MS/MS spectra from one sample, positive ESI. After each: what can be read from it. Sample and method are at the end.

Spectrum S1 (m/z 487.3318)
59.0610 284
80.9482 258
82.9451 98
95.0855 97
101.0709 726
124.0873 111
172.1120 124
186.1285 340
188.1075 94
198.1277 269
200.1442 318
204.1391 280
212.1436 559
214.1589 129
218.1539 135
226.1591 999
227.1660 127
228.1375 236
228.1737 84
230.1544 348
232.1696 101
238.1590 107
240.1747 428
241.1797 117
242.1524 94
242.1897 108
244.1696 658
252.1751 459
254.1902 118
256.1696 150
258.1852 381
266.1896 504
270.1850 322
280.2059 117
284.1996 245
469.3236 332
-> Best ion formula, uncertain: C32H43N2O2+. Likely class: Quinolines and derivatives. (p = 0.84). tR 5.7 min.
Fragment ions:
- 59.0610 C2H7N2+
- 95.0855 C7H11+
- 101.0709 C4H9N2O+
- 172.1120 C12H14N+
- 186.1285 C13H16N+
- 188.1075 C12H14NO+
- 198.1277 C14H16N+
- 200.1442 C14H18N+
- 204.1391 C13H18NO+
- 212.1436 C15H18N+
- 214.1589 C15H20N+
- 218.1539 C14H20NO+
- 226.1591 C16H20N+
- 227.1660 C16H21N+•
- 228.1375 C15H18NO+
- 228.1737 C16H22N+
- 230.1544 C15H20NO+
- 232.1696 C15H22NO+
- 238.1590 C17H20N+
- 240.1747 C17H22N+
- 242.1897 C17H24N+
- 244.1696 C16H22NO+
- 252.1751 C18H22N+
- 254.1902 C18H24N+
- 256.1696 C17H22NO+
- 258.1852 C17H24NO+
- 266.1896 C19H24N+
- 270.1850 C18H24NO+
- 280.2059 C20H26N+
- 284.1996 C19H26NO+
- 469.3236 C32H41N2O+ (H2O lost)

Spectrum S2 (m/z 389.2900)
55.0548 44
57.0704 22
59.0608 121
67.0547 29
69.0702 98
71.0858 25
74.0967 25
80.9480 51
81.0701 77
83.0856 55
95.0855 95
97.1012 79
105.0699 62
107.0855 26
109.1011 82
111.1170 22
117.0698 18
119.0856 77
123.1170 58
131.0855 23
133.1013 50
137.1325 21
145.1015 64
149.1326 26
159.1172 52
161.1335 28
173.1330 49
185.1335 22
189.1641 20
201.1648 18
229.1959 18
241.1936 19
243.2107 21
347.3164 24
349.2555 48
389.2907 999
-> Best ion formula, uncertain: C21H41O6+. (p = 0.54). tR 5.7 min.
Fragment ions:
- 55.0548 C4H7+
- 57.0704 C4H9+
- 67.0547 C5H7+
- 69.0702 C5H9+
- 71.0858 C5H11+
- 81.0701 C6H9+
- 83.0856 C6H11+
- 95.0855 C7H11+
- 97.1012 C7H13+
- 105.0699 C8H9+
- 107.0855 C8H11+
- 109.1011 C8H13+
- 111.1170 C8H15+
- 117.0698 C9H9+
- 119.0856 C9H11+
- 123.1170 C9H15+
- 131.0855 C10H11+
- 133.1013 C10H13+
- 137.1325 C10H17+
- 145.1015 C11H13+
- 149.1326 C11H17+
- 159.1172 C12H15+
- 161.1335 C12H17+
- 173.1330 C13H17+
- 185.1335 C14H17+
- 189.1641 C14H21+
- 201.1648 C15H21+
- 243.2107 C18H27+
- 389.2907 C21H41O6+ precursor

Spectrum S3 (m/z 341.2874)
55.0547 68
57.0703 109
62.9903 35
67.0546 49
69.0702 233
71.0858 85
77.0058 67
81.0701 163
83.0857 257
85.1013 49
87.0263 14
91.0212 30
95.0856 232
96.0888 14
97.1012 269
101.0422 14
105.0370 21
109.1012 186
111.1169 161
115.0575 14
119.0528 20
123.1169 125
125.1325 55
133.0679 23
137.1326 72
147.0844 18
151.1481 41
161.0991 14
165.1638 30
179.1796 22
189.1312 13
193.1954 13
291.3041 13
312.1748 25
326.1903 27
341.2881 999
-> Small ions: 165.1638 C12H21+, 151.1481 C11H19+, 137.1326 C10H17+, 125.1325 C9H17+, 123.1169 C9H15+, 111.1169 C8H15+, 109.1012 C8H13+, 97.1012 C7H13+, 95.0856 C7H11+, 85.1013 C6H13+, 83.0857 C6H11+, 81.0701 C6H9+, 71.0858 C5H11+, 69.0702 C5H9+, 67.0546 C5H7+, 57.0703 C4H9+, 55.0547 C4H7+. Formula candidates: C21H41OS+, score 0.38. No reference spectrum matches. tR 5.7 min.

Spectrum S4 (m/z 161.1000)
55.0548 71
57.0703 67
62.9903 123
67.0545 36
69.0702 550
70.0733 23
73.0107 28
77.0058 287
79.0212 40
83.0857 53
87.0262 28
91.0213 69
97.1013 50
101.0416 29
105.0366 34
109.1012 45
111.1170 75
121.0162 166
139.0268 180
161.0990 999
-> Likely formula C8H16OS ([M+H]+, ion C8H17OS+). (p = 0.83). tR 5.7 min.
Possible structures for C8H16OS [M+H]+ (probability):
- 1-sulfinyloctane, CCCCCCCC=S=O, p=0.22
- 3-butyl-1-oxido-2,3,4,5-tetrahydrothiophen-1-ium, CCCCC1CC[S+]([O-])C1, p=0.04
- 2,4,6-trimethylthiane 1-oxide, CC1CC(C)S(=O)C(C)C1, p=0.04
- not listed, p=0.70
Fragment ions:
- 55.0548 C4H7+
- 57.0703 C4H9+
- 62.9903 CH3OS+ (C7H14 lost)
- 67.0545 C5H7+ (C3H10OS lost)
- 69.0702 C5H9+ (C3H8OS lost)
- 73.0107 C3H5S+ (C5H12O lost)
- 77.0058 C2H5OS+ (C6H12 lost)
- 79.0212 C2H7OS+ (C6H10 lost)
- 83.0857 C6H11+ (C2H6OS lost)
- 87.0262 C4H7S+ (C4H10O lost)
- 91.0213 C3H7OS+ (C5H10 lost)
- 97.1013 C7H13+ (CH4OS lost)
- 101.0416 C5H9S+ (C3H8O lost)
- 105.0366 C4H9OS+ (C4H8 lost)
- 109.1012 C8H13+ (H4OS lost)
- 111.1170 C8H15+ (H2OS lost)
- 161.0990 C8H17OS+ precursor

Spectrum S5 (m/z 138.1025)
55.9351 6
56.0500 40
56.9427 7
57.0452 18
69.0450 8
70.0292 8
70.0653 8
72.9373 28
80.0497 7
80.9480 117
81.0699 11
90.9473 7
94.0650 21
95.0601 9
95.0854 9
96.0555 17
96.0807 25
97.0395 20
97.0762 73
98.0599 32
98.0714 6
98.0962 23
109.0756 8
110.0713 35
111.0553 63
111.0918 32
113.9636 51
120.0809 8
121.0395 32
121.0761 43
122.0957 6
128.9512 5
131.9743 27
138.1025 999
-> Best ion formula, uncertain: C7H12N3+. tR 5.7 min.

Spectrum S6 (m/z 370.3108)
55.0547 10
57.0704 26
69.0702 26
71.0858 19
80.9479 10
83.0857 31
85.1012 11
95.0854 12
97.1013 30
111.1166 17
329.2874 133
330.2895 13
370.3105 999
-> Small ions: 111.1166 C8H15+, 97.1013 C7H13+, 95.0854 C7H11+, 85.1012 C6H13+, 83.0857 C6H11+, 71.0858 C5H11+, 69.0702 C5H9+, 57.0704 C4H9+, 55.0547 C4H7+. No formula scored well. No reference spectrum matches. tR 5.7 min.

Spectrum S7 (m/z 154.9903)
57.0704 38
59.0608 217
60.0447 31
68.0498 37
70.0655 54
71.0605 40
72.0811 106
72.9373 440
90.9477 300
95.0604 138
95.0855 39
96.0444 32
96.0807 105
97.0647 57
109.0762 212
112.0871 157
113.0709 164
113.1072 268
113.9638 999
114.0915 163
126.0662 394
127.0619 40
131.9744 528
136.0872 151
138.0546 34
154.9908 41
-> Probably not a sample metabolite as such: iron adduct ion, FeC4H7N2O+. (p = 0.93). tR 5.7 min.

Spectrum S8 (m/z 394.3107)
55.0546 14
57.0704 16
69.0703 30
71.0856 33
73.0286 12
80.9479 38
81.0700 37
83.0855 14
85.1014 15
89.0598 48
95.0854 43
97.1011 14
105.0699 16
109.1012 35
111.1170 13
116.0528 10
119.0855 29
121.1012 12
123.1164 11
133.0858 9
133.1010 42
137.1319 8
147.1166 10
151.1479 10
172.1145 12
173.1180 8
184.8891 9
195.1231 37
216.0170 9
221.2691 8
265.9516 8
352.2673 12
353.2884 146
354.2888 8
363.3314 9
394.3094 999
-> Small ions: 173.1180 C9H17O3+, 151.1479 C11H19+, 147.1166 C11H15+, 137.1319 C10H17+, 133.1010 C10H13+, 123.1164 C9H15+, 121.1012 C9H13+, 119.0855 C9H11+, 111.1170 C8H15+, 109.1012 C8H13+, 105.0699 C8H9+, 97.1011 C7H13+, 95.0854 C7H11+, 89.0598 C4H9O2+, 85.1014 C6H13+, 83.0855 C6H11+, 81.0700 C6H9+, 73.0286 C3H5O2+, 71.0856 C5H11+, 69.0703 C5H9+, 57.0704 C4H9+, 55.0546 C4H7+. Possible markers: 89.0598 (polyethylene glycol unit). No formula scored well. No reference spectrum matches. tR 5.7 min.

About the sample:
Source given for the study: environmental samples
Mass spectrometer: Q Exactive
Preparation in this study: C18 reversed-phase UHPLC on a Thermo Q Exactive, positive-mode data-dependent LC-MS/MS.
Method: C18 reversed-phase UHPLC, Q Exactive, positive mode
Study: EMP 500 Metabolomics
Tags: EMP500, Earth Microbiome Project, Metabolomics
